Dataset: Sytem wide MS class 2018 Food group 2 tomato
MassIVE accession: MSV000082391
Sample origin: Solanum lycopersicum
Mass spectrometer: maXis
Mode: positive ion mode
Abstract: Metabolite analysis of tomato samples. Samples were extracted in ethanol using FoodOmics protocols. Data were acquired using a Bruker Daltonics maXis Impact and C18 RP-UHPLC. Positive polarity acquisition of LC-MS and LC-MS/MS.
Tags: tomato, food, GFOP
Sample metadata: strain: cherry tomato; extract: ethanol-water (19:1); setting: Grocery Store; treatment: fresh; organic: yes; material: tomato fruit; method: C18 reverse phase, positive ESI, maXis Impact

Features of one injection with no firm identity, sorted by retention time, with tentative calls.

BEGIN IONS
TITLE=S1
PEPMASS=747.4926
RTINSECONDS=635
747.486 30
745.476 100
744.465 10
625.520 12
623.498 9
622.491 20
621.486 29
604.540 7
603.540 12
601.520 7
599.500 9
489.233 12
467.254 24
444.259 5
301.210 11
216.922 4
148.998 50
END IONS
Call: Ion formula C41H73NaO8P+; adduct and structure open. (p = 0.95).
Fragment ions: 148.998: C2H7NaO4P+ | 467.254: C23H41NaO6P+ | 603.540: C39H71O4+ | 625.520: C39H70NaO4+

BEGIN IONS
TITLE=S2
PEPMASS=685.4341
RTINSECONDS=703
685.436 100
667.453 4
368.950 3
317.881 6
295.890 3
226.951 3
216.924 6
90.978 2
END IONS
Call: Tentative composition C42H63NaO4P+. This ion alone may not settle the call.

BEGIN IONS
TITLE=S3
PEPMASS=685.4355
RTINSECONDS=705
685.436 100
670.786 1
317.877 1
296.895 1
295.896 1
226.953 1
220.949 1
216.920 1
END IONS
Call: Ion formula C42H63NaO4P+; adduct and structure open. This ion alone may not settle the call.

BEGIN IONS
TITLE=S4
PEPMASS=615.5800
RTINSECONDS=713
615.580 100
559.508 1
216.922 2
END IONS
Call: Likely inorganic or metal-containing ion. This scan alone may not settle the call. (p = 0.78)

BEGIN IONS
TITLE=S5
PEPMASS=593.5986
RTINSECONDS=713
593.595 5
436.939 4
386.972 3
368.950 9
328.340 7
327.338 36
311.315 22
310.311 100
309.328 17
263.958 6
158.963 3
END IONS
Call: [M+H]+ of C38H76N2O2; probably CCCCCCCCCCCCCCCCCC(=O)NCCNC(=O)CCCCCCCCCCCCCCCCC or a near isomer. (p = 0.75).
Structure candidates for C38H76N2O2 [M+H]+, most likely first: CCCCCCCCCCCCCCCCCC(=O)NCCNC(=O)CCCCCCCCCCCCCCCCC (0.75) | none of these (0.25)
Fragment ions: 309.328: C20H41N2+ | 310.311: C20H40NO+ | 327.338: C20H43N2O+ | 593.595: precursor

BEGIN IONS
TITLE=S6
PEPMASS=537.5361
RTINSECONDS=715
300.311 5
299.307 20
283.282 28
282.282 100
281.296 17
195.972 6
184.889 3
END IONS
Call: Tentatively N-[2-(hexadecanoylamino)ethyl]hexadecanamide, CCCCCCCCCCCCCCCC(=O)NCCNC(=O)CCCCCCCCCCCCCCC or a related isomer (C34H68N2O2, [M+H]+). (p = 0.68).
Structure candidates for C34H68N2O2 [M+H]+, most likely first: N-[2-(hexadecanoylamino)ethyl]hexadecanamide, CCCCCCCCCCCCCCCC(=O)NCCNC(=O)CCCCCCCCCCCCCCC (0.68) | none of these (0.32)
Fragment ions: 281.296: C18H37N2+ | 282.282: C18H36NO+ | 299.307: C18H39N2O+

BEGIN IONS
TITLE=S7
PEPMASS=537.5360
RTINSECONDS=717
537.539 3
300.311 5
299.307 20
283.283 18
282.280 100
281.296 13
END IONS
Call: Tentatively N-[2-(hexadecanoylamino)ethyl]hexadecanamide, CCCCCCCCCCCCCCCC(=O)NCCNC(=O)CCCCCCCCCCCCCCC or a related isomer (C34H68N2O2, [M+H]+). (p = 0.68).
Structure candidates for C34H68N2O2 [M+H]+, most likely first: N-[2-(hexadecanoylamino)ethyl]hexadecanamide, CCCCCCCCCCCCCCCC(=O)NCCNC(=O)CCCCCCCCCCCCCCC (0.68) | none of these (0.32)
Fragment ions: 281.296: C18H37N2+ | 282.280: C18H36NO+ | 299.307: C18H39N2O+ | 537.539: precursor

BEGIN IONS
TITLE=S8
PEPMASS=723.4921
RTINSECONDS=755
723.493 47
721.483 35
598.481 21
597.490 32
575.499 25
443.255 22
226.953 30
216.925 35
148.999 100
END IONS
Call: Ion C39H73NaO8P+, likely [M+Na]+ of C39H73O8P; structure open. (p = 0.88).
Structure candidates for C39H73O8P [M+Na]+, most likely first: 1-palmitoyl-2-linoleoyl-glycero-3-phosphoethanol, CCCCCC=CCC=CCCCCCCCC(=O)OC(COC(=O)CCCCCCCCCCCCCCC)COP(=O)(O)OCC (0.18) | CCCCCC=CCC=CCCCCCCCC(=O)OCC(COP(=O)(O)OCC)OC(=O)CCCCCCCCCCCCCCC (0.09) | CCCCCC=CCC=CCCCCCCCC(=O)OC(COC(=O)C(C)CCCCCCCCCCCCC)COP(=O)(O)OCC (0.09) | CCCCCCC=CCC=CCCCCCCCCCC(=O)OC(COC(=O)CCCCCCCCCCCC)COP(=O)(O)OCC (0.04) | CCCCC=CCCCCCCCC(=O)OCC(COP(=O)(O)OCC)OC(=O)CCCCCCCCCC=CCCCCCCCC (0.04) | none of these (0.56)
Fragment ions: 148.999: C2H7NaO4P+ | 723.493: precursor

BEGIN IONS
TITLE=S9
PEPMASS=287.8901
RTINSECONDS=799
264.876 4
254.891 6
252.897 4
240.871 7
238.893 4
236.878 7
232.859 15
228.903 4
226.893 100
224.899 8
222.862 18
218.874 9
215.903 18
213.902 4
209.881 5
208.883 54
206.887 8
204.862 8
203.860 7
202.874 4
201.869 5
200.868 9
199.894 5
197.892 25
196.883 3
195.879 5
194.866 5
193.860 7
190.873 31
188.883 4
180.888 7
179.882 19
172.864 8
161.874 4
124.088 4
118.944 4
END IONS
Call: Likely inorganic or metal-containing ion. (p = 0.80)
